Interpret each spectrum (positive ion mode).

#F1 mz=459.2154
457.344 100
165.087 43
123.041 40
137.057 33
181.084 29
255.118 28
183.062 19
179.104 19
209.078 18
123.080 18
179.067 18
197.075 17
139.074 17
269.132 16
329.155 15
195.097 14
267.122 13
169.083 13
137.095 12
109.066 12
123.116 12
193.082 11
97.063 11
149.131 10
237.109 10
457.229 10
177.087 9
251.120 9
Best ion formula, uncertain: C20H36NaO10+. Another ion of the same compound would help confirm this. Confidence 0.54. RT 483 s.
Peak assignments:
- 329.155 = C14H26NaO7+
- 267.122 = C12H20NaO5+
- 255.118 = C11H20NaO5+
- 237.109 = C11H18NaO4+
- 193.082 = C9H14NaO3+
- 183.062 = C7H12NaO4+
- 179.104 = C9H16NaO2+
- 179.067 = C8H12NaO3+
- 177.087 = C9H14NaO2+
- 169.083 = C7H14NaO3+
- 165.087 = C8H14NaO2+
- 109.066 = C7H9O+
- 97.063 = C4H10NaO+

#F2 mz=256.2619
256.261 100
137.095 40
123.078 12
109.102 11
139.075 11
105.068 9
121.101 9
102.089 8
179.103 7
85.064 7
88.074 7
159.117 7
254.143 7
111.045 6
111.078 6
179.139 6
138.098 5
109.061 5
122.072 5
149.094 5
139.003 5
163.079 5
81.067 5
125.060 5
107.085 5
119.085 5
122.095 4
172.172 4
The ion is C16H34NO+. This scan alone may not settle the call. RT 494 s.

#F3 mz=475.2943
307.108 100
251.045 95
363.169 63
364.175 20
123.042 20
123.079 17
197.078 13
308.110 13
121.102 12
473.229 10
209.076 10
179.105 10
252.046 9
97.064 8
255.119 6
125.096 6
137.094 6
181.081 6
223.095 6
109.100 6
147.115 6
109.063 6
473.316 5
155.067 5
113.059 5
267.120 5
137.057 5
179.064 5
Ion C28H44O4P+, likely [M+H]+ of C28H43O4P; structure open. Confidence 0.87. RT 504 s.
Candidates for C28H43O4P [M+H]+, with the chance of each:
- bis(2,4-ditert-butylphenyl) hydrogen phosphate, CC(C)(C)c1ccc(OP(=O)(O)Oc2ccc(C(C)(C)C)cc2C(C)(C)C)c(C(C)(C)C)c1 (44%)
- bis(2,6-ditert-butylphenyl) hydrogen phosphate, CC(C)(C)c1cccc(C(C)(C)C)c1OP(=O)(O)Oc1c(C(C)(C)C)cccc1C(C)(C)C (7%)
- bis(4-tert-butylphenyl) 2-ethylhexyl phosphate, CCCCC(CC)COP(=O)(Oc1ccc(C(C)(C)C)cc1)Oc1ccc(C(C)(C)C)cc1 (4%)
- CC(C)(C)CC(C)(C)c1ccc(OP(=O)(O)Oc2ccc(C(C)(C)CC(C)(C)C)cc2)cc1 (3%)
- not listed (42%)
Peak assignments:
- 363.169 = C20H28O4P+
- 307.108 = C16H20O4P+
- 255.119 = C20H15+
- 251.045 = C12H12O4P+
- 125.096 = C8H13O+
- 121.102 = C9H13+
- 109.100 = C8H13+
- 109.063 = C7H9O+
- 97.064 = C6H9O+

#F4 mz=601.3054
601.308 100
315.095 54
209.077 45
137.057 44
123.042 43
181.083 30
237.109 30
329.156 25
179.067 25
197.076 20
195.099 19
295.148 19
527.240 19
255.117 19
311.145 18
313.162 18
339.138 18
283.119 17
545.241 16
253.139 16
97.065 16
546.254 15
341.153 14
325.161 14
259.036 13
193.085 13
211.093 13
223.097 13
Best ion formula, uncertain: C28H51NaO10P+. This scan alone may not settle the call. Confidence 0.72. RT 517 s.
Peak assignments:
- 601.308 = C28H51NaO10P+ precursor
- 527.240 = C24H41NaO9P+ (loss of C4H10O)
- 341.153 = C17H26O5P+
- 339.138 = C15H24NaO7+
- 283.119 = C14H19O6+
- 253.139 = C12H22NaO4+
- 237.109 = C11H18NaO4+
- 223.097 = C12H15O4+
- 211.093 = C9H16NaO4+
- 195.099 = C9H16NaO3+
- 179.067 = C8H12NaO3+
- 97.065 = C6H9O+

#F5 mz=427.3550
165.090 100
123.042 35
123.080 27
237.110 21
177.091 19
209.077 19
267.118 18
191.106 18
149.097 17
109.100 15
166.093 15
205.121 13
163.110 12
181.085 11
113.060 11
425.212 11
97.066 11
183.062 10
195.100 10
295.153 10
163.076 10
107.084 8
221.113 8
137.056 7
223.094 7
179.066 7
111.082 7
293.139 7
Best ion formula, uncertain: C29H47O2+. Confidence 0.89. RT 520 s.
Candidates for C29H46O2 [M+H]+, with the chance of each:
- CC(C)=CCCC(C)=CCCC(C)CCCC1(C)CCc2c(C)c(O)c(C)c(C)c2O1 (30%)
- CC(C)=CCCC(C)=CCCC(C)=CCCC(C)CCc1c(C)c(O)c(C)c(C)c1O (4%)
- not listed (66%)
Peak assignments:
- 205.121 = C13H17O2+
- 191.106 = C12H15O2+
- 177.091 = C11H13O2+
- 165.090 = C10H13O2+
- 163.110 = C11H15O+
- 163.076 = C10H11O2+
- 149.097 = C10H13O+
- 113.060 = C6H9O2+
- 111.082 = C7H11O+
- 109.100 = C8H13+
- 107.084 = C8H11+
- 97.066 = C6H9O+

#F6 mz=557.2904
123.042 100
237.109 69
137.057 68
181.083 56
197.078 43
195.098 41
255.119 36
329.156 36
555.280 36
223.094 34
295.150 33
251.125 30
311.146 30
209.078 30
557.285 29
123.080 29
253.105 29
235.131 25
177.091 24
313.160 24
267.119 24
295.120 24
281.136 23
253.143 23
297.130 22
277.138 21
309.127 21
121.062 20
Formula candidates: C26H46NaO11+ (score 0.09, explains 100%). RT 549 s.

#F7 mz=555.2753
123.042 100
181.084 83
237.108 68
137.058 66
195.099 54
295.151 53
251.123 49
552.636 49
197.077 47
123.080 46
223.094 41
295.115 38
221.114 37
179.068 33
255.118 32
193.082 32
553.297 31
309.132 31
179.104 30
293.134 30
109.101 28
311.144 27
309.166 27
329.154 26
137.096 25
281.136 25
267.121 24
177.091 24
Formula candidates: C26H44NaO11+ (score 0.08, explains 91%). RT 549 s.

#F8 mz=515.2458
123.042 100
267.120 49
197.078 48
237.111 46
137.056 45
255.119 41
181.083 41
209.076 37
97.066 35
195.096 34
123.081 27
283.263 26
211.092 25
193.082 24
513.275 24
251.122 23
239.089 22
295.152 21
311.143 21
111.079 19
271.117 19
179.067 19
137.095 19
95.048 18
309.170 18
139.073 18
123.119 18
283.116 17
Best ion formula, uncertain: C21H35N6O9+. The call may need more than this one scan. Confidence 0.55. RT 551 s.
Peak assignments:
- 311.143 = C11H23N2O8+
- 251.122 = C9H19N2O6+
- 137.095 = C9H13O+
- 123.119 = C9H15+
- 111.079 = C7H11O+
- 97.066 = C6H9O+

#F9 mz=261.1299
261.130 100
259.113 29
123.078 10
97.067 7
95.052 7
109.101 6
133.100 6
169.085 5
Best ion formula, uncertain: C19H17O+. This scan alone may not settle the call. RT 556 s.

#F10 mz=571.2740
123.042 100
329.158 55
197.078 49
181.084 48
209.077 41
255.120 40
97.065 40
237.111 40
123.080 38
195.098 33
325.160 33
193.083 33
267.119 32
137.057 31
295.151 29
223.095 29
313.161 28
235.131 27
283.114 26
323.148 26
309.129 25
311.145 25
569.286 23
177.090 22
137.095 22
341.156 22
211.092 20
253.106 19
Formula candidates: C26H44NaO12+ (score 0.11, explains 100%). RT 557 s.

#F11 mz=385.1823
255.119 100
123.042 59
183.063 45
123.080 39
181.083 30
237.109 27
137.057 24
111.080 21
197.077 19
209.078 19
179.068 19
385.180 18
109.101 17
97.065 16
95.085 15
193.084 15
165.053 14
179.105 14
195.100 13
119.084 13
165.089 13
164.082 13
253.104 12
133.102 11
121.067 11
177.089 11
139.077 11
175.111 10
Formula candidates: C17H30NaO8+ (score 0.15, explains 100%). By mass alone: 133.102 C10H13+. RT 559 s.

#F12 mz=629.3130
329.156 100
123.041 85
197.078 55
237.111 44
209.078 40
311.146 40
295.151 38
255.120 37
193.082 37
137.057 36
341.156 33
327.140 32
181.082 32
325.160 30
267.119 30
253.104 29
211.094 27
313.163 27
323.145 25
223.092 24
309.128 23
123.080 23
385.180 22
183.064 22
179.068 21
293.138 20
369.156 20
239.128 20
Formula candidates: C29H50NaO13+ (score 0.12, explains 100%). RT 566 s.

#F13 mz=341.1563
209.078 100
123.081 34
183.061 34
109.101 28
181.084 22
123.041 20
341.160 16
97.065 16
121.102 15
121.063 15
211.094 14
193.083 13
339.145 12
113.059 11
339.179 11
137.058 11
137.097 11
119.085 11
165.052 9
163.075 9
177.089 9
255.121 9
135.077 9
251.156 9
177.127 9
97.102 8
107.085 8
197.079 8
Ion C15H26NaO7+, likely [M+Na]+ of C15H26O7; structure open. This scan alone may not settle the call. Confidence 0.73. RT 567 s.
Peak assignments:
- 341.160 = C15H26NaO7+ precursor
- 211.094 = C9H16NaO4+
- 193.083 = C9H14NaO3+
- 183.061 = C7H12NaO4+
- 165.052 = C7H10NaO3+
- 137.097 = C9H13O+
- 135.077 = C7H12NaO+
- 121.102 = C9H13+
- 121.063 = C6H10NaO+
- 113.059 = C6H9O2+
- 109.101 = C8H13+
- 97.102 = C7H13+
- 97.065 = C6H9O+

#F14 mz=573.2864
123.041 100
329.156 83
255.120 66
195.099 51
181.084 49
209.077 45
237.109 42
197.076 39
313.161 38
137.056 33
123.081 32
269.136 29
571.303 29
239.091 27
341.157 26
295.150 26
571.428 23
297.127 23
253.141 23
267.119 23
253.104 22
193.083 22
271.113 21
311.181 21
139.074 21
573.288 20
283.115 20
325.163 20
Formula candidates: C26H46NaO12+ (score 0.08, explains 92%). RT 568 s.

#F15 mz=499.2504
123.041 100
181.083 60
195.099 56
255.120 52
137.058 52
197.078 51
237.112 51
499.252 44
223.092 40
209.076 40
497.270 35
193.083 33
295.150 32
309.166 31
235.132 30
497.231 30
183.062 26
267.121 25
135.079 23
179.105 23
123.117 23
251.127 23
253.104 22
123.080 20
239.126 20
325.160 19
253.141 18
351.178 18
Formula candidates: C23H40NaO10+ (score 0.12, explains 95%). RT 571 s.

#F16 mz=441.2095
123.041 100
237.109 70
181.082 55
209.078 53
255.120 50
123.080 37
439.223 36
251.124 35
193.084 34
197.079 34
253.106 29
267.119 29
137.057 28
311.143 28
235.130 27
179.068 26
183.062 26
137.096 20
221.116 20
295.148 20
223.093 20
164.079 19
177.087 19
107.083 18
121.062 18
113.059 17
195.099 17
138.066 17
Ion C20H34NaO9+, likely [M+Na]+ of C20H34O9; structure open. This scan alone may not settle the call. Confidence 0.80. RT 576 s.
Peak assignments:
- 267.119 = C12H20NaO5+
- 255.120 = C11H20NaO5+
- 251.124 = C12H20NaO4+
- 237.109 = C11H18NaO4+
- 235.130 = C12H20NaO3+
- 223.093 = C10H16NaO4+
- 195.099 = C9H16NaO3+
- 193.084 = C9H14NaO3+
- 183.062 = C7H12NaO4+
- 179.068 = C8H12NaO3+
- 177.087 = C9H14NaO2+
- 137.096 = C9H13O+
- 121.062 = C6H10NaO+
- 113.059 = C6H9O2+

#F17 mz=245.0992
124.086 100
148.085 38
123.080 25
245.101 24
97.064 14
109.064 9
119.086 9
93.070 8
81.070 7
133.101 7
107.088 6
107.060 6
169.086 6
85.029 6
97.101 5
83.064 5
Formula candidates: C9H18NaO6+ (score 0.08, explains 81%). By mass alone: 93.070 C7H9+, 81.070 C6H9+. RT 576 s.

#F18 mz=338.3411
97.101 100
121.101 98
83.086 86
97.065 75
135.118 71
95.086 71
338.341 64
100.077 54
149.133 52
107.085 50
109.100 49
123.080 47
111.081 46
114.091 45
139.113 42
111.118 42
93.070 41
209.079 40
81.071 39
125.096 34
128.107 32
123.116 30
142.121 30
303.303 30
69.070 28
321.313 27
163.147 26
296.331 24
Ion C22H44NO+, likely [M+H]+ of C22H43NO; structure open. Class: Fatty Acyls. Confidence 0.91. RT 579 s.
Peak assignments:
- 338.341 = C22H44NO+ precursor
- 321.313 = C22H41O+ (loss of NH3)
- 303.303 = C22H39+ (loss of H2O + NH3)
- 296.331 = C20H42N+ (loss of C2H2O)
- 163.147 = C12H19+
- 149.133 = C11H17+
- 139.113 = C9H15O+
- 135.118 = C10H15+
- 128.107 = C7H14NO+
- 125.096 = C8H13O+
- 123.116 = C9H15+
- 121.101 = C9H13+
- 114.091 = C6H12NO+
- 111.118 = C8H15+
- 111.081 = C7H11O+
- 109.100 = C8H13+
- 107.085 = C8H11+
- 100.077 = C5H10NO+
- 97.101 = C7H13+
- 97.065 = C6H9O+
- 95.086 = C7H11+
- 93.070 = C7H9+
- 83.086 = C6H11+
- 81.071 = C6H9+
- 69.070 = C5H9+

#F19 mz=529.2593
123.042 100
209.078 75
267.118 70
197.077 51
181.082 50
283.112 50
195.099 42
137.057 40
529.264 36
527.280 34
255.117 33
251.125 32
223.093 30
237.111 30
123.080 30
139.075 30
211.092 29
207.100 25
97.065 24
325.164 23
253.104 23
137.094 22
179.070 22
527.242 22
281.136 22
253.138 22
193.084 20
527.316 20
Formula candidates: C24H42NaO11+ (score 0.08, explains 95%). RT 581 s.

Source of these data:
Organism or sample type: Homo sapiens
Acquired on: maXis
Sample: extract: 90% ethanol, resuspended in 50% methanol; method: C18 RP-UHPLC, positive ESI, Bruker maXis Impact HD; material: feces (swab extract)
Study: feeding study
Tags: human, fecal, swab wash test
MassIVE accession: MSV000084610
